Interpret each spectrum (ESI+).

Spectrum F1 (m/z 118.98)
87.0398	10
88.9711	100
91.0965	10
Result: Reads as inorganic or metal-containing ion. This scan alone may not settle the call. RT = 640 s

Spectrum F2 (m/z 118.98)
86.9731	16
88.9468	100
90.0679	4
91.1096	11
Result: Reads as inorganic or metal-containing ion. This scan alone may not settle the call. RT = 668 s

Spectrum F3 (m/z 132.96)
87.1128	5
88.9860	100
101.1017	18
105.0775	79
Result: Reads as inorganic or metal-containing ion. This scan alone may not settle the call. RT = 674 s

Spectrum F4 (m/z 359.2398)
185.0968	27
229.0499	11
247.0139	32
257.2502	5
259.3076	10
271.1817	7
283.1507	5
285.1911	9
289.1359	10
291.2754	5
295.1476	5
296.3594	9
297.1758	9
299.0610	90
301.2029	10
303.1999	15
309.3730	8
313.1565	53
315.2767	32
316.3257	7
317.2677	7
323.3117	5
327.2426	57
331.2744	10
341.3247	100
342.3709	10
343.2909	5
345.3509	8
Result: Reads as siloxane background ion. This scan alone may not settle the call. RT = 710 s

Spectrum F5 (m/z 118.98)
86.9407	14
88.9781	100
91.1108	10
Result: Reads as inorganic or metal-containing ion. RT = 808 s

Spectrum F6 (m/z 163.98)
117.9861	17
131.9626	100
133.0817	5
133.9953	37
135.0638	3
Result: Reads as inorganic or metal-containing ion. This scan alone may not settle the call. RT = 890 s

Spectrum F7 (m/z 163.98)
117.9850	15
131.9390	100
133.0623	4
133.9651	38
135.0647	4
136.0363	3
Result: Reads as inorganic or metal-containing ion. RT = 935 s

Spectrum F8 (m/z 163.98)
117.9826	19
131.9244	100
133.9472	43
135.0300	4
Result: Reads as inorganic or metal-containing ion. This scan alone may not settle the call. RT = 955 s

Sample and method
Acquired on: LTQ Orbitrap Velos (Thermo Scientific)
Study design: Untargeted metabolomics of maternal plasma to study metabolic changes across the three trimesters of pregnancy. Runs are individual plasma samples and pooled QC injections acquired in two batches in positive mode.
Sample metadata: run type: pooled QC
Project: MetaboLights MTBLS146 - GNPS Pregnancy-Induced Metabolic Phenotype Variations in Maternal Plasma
